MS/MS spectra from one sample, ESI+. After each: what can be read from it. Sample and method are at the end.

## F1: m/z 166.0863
57.0338|4; 67.0543|7 (C5H7+ loss of C4H5NO2); 73.0284|5 (C3H5O2+ loss of C6H7N); 79.0542|5 (C6H7+ loss of C3H5NO2); 83.0603|11; 93.0699|7 (C7H9+ loss of C2H3NO2); 94.0651|19 (C6H8N+ loss of C3H4O2); 103.0542|27 (C8H7+ loss of CH5NO2); 106.0651|4; 107.0603|4; 116.0705|4; 120.0807|84 (C8H10N+ loss of CH2O2); 121.0840|7; 122.0600|10 (C7H8NO+ loss of C2H4O); 124.0869|100; 125.0902|6; 149.0233|3; 150.0549|19 (C8H8NO2+ loss of CH4)
Interpretation: Likely formula C9H11NO2 ([M+H]+, ion C9H12NO2+). RT = 8.0 min

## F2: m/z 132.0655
55.0182|37 (C3H3O+ loss of C2H7NO2); 57.0702|27 (C4H9+ loss of CHNO3); 62.9293|100; 64.9275|35; 68.0496|29 (C4H6N+ loss of CH2O2 + H2O); 70.0653|16 (C4H8N+ loss of CH2O3); 72.0445|15 (C3H6NO+ loss of C2H4O2); 72.0808|13; 73.0285|15 (C3H5O2+ loss of C2H5NO); 84.0445|60 (C4H6NO+ loss of CH4O2); 86.0601|82 (C4H8NO+ loss of CH2O2); 88.0217|26; 89.9401|17; 107.9506|19; 109.9489|12; 113.9987|31; 114.0551|16 (C5H8NO2+ loss of H2O); 121.9663|16
Interpretation: The ion is C5H10NO3+. RT = 8.0 min

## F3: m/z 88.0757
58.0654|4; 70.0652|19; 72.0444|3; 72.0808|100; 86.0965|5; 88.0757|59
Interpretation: The ion is C4H10NO+. RT = 8.0 min

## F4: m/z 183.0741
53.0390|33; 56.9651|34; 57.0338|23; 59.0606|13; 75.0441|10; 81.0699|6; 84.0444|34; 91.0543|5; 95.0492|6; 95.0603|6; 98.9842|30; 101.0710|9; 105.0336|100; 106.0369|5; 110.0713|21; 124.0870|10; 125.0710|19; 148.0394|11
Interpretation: The ion is C6H12N2NaO3+. This ion alone may not settle the call. RT = 8.0 min

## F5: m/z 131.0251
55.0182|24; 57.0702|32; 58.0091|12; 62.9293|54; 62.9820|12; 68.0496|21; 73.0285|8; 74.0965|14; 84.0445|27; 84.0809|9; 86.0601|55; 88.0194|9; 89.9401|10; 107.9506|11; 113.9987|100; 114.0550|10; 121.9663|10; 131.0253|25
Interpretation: Tentatively 5-Fluorouracil, O=c1[nH]cc(F)c(=O)[nH]1 (C4H3FN2O2, [M+H]+). Much of the strong signal is not assigned to this ion. RT = 8.1 min

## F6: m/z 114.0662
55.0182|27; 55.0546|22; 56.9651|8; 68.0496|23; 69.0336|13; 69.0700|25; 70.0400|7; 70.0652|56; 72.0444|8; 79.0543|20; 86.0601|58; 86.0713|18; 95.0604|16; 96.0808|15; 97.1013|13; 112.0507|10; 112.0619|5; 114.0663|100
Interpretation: The ion is C4H8N3O+. RT = 8.1 min

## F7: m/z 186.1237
55.0546|8 (C4H7+); 56.0498|2; 60.0559|5; 62.9820|2; 67.0544|3; 70.0652|100 (C4H8N+); 71.0686|5; 72.0808|21 (C4H10N+); 81.0448|3; 83.0855|3; 88.0216|10; 108.0556|15 (C5H6N3+ loss of C3H10O2); 112.0870|2; 116.0706|4 (C5H10NO2+ loss of C3H6N2); 125.1074|2; 128.9535|7; 130.0976|2; 136.0506|6
Interpretation: Likely formula C8H15N3O2 ([M+H]+, ion C8H16N3O2+). RT = 8.1 min

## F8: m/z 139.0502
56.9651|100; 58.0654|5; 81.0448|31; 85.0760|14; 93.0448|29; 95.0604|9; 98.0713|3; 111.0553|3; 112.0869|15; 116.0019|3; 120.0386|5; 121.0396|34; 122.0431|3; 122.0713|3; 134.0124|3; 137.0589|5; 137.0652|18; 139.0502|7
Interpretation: The ion is C6H7N2O2+. This scan alone may not settle the call. Much of the strong signal is not assigned to this ion. RT = 8.2 min

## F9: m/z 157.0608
56.0498|2; 57.0702|2; 58.0654|3; 70.0652|2; 72.0444|2; 72.0808|4; 81.0448|5 (C4H5N2+ loss of C2H4O3); 82.0526|38; 83.0604|52 (C4H7N2+ loss of C2H2O3); 84.0637|3; 84.0808|3; 102.0913|2; 110.0713|4; 111.0553|100 (C5H7N2O+ loss of CH2O2); 112.0586|6
Interpretation: [M+H]+ of C6H8N2O3, probably O=C(O)C(O)Cc1c[nH]cn1. Class: Azoles. RT = 8.2 min.
Ranked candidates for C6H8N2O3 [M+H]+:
  O=C(O)C(O)Cc1c[nH]cn1, p=0.80
  something else, p=0.20

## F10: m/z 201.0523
53.0025|8 (C3HO+); 55.0546|40 (C4H7+); 57.0702|8 (C4H9+); 60.0446|5; 62.9819|16; 68.0496|5; 69.0700|100 (C5H9+); 70.0652|10; 70.0733|12; 71.0492|53 (C4H7O+); 74.0964|4; 82.9893|38 (H4O3P+); 83.0491|22 (C5H7O+); 83.0855|5; 84.0808|6; 86.0600|14; 101.0599|4 (C5H9O2+ loss of H5O4P); 128.9534|70
Interpretation: Best ion formula, uncertain: C5H14O6P+. RT = 8.2 min.
Ranked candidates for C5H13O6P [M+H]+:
  OCC(CO)(CO)COP(O)O, p=0.40
  something else, p=0.60

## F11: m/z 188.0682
55.0546|6 (C4H7+); 56.0498|4; 60.0559|4; 62.9819|3; 67.0544|2; 70.0652|100 (C4H8N+); 71.0686|5; 72.0808|13; 83.0856|3; 84.0444|6 (C4H6NO+); 88.0216|7; 98.0601|25 (C5H8NO+ loss of C4H3NaO); 100.0757|4 (C5H10NO+ loss of C4HNaO); 107.0604|5; 112.0757|3; 116.0706|7 (C5H10NO2+ loss of C4HNa); 128.9535|6; 141.1021|4
Interpretation: Best ion formula, uncertain: C9H11NNaO2+. This ion alone may not settle the call. RT = 8.3 min

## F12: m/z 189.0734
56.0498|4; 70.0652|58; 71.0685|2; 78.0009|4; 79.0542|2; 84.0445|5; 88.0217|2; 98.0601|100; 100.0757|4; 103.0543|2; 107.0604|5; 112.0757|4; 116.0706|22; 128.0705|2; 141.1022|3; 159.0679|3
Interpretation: Low-mass fragments fit 116.0706 C5H10NO2+, 98.0601 C5H8NO+, 70.0652 C4H8N+. RT = 8.3 min

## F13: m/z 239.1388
56.0498|32 (C3H6N+); 81.0448|14 (C4H5N2+); 81.0699|10 (C6H9+); 82.0526|32; 82.0651|10 (C5H8N+); 83.0604|13 (C4H7N2+); 91.0542|17 (C7H7+); 93.0447|10 (C5H5N2+); 95.0604|22 (C5H7N2+); 97.0886|18; 110.0601|22 (C6H8NO+); 110.0713|100; 122.0713|57; 124.0757|10; 125.1074|20 (C7H13N2+); 137.0459|14; 148.1119|12 (C10H14N+ loss of C2H5NO3); 165.1387|17 (C10H17N2+ loss of C2H2O3)
Interpretation: Best ion formula, uncertain: C12H19N2O3+. This spectrum alone may not be enough to confirm it. RT = 8.3 min

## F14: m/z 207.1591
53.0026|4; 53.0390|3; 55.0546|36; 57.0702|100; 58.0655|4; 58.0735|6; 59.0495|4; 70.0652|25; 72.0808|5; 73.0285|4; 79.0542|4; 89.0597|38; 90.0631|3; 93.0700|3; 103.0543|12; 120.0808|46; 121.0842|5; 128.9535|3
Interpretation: Low-mass fragments fit 120.0808 C8H10N+, 89.0597 C4H9O2+, 72.0808 C4H10N+, 70.0652 C4H8N+, 57.0702 C4H9+. RT = 8.3 min

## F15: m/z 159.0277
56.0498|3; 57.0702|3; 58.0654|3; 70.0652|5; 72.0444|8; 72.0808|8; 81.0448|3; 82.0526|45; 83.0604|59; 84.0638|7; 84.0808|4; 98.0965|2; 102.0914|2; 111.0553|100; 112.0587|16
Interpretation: The ion is C5H4N4NaO+. This ion alone may not settle the call. Much of the strong signal is not assigned to this ion. RT = 8.3 min

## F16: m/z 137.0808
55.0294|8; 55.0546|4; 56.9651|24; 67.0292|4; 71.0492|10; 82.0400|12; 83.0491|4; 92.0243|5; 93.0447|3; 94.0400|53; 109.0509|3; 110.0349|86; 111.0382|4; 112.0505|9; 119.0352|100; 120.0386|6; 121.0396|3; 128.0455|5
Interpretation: Best ion formula, uncertain: C5H13O4+. RT = 8.3 min

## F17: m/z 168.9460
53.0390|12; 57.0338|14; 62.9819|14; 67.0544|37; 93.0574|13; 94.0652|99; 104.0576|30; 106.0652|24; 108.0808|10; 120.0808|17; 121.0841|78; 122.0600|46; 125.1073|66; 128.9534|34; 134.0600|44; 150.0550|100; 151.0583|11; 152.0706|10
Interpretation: No annotation. RT = 8.3 min

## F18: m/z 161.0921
56.0498|41 (C3H6N+); 57.0703|21 (C4H9+); 62.9819|9; 69.0336|13 (C4H5O+ loss of C2H8N2O2); 69.0701|8 (C5H9+ loss of CH4N2O3); 70.0653|64 (C4H8N+ loss of C2H5NO3); 72.0445|41 (C3H6NO+ loss of C3H7NO2); 72.0809|63 (C4H10N+ loss of C2H3NO3); 74.0601|15 (C3H8NO+ loss of C3H5NO2); 84.0444|36 (C4H6NO+ loss of C2H7NO2); 84.0809|19 (C5H10N+ loss of CH3NO3); 85.0285|16 (C4H5O2+ loss of C2H8N2O); 88.0216|19; 100.0758|9 (C5H10NO+ loss of CH3NO2); 105.0699|15; 113.1074|100; 114.1153|21; 136.9499|98
Interpretation: Best ion formula, uncertain: C6H13N2O3+. RT = 8.3 min

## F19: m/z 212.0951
53.0026|7 (C3HO+); 58.0654|88 (C3H8N+); 59.0494|28 (C3H7O+); 70.0652|10 (C4H8N+); 72.0808|100 (C4H10N+); 73.0841|3; 76.0757|4 (C3H10NO+); 86.0965|5 (C5H12N+); 88.0757|25 (C4H10NO+); 90.0914|44 (C4H12NO+); 91.0947|3; 123.0110|97 (C3H7O3S+ loss of C4H11NO); 124.0145|3; 137.0458|5; 141.0215|4; 166.0533|4; 168.0689|21 (C5H14NO3S+ loss of C2H4O); 212.0952|22 (precursor)
Interpretation: The ion is C7H18NO4S+. Class: Organic sulfonic acids and derivatives. RT = 8.4 min.
Ranked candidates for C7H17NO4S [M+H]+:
  C[N+](C)(CCO)CCCS(=O)(=O)[O-], p=0.30
  something else, p=0.70

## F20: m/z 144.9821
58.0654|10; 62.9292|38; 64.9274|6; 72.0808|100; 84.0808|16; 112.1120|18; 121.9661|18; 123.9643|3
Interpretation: Unassigned. RT = 8.4 min

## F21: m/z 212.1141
53.0026|7 (C3HO+); 58.0654|97 (C3H8N+); 59.0494|28 (C3H7O+); 70.0652|10 (C4H8N+); 72.0808|100 (C4H10N+); 73.0841|5; 76.0757|6 (C3H10NO+); 86.0964|6 (C5H12N+); 88.0757|25 (C4H10NO+); 90.0914|45 (C4H12NO+); 123.0110|93; 124.0144|3; 125.0069|3; 130.1227|2; 137.0458|6 (C5H5N4O+ loss of C3H9NO); 141.0215|8; 166.0533|4; 168.0689|21
Interpretation: Best ion formula, uncertain: C8H14N5O2+. RT = 8.4 min

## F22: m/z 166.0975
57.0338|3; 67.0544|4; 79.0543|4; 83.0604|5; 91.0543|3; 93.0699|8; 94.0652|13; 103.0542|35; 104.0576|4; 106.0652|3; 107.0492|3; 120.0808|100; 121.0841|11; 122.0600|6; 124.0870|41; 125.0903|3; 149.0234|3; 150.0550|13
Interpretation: Likely formula C8H11N3O ([M+H]+, ion C8H12N3O+). RT = 8.4 min

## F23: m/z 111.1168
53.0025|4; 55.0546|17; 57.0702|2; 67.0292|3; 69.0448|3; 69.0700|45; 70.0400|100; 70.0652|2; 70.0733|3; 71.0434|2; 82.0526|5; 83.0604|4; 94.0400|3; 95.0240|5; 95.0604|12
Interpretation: The ion is C8H15+. Much of the strong signal is not assigned to this ion. RT = 8.4 min

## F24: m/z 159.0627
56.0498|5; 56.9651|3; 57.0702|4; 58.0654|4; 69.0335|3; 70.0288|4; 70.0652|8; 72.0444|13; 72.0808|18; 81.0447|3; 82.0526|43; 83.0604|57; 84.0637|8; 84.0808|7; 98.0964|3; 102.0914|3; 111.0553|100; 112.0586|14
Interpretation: Best ion formula, uncertain: C5H12NaO4+. This ion alone may not settle the call. Much of the strong signal is not assigned to this ion. RT = 8.4 min

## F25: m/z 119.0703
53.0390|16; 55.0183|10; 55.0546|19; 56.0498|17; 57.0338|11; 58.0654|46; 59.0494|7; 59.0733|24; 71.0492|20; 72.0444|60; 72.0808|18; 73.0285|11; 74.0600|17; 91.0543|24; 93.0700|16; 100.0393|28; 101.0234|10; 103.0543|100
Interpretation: Likely formula C5H10O3 ([M+H]+, ion C5H11O3+). Much of the strong signal is not assigned to this ion. RT = 8.4 min

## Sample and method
Source: Escherichia coli
Mass spectrometer: Exactive (Thermo Scientific)
Study design: Untargeted LC-MS metabolomics of Escherichia coli treated with eight antibacterial compounds, with blinded analysis to infer modes of action. An untreated control was followed over 4 h to show metabolome drift over time.
Title: MetaboLights MTBLS464 - GNPS Untargeted Metabolomics To Ascertain Antibiotic Modes of Action
Repository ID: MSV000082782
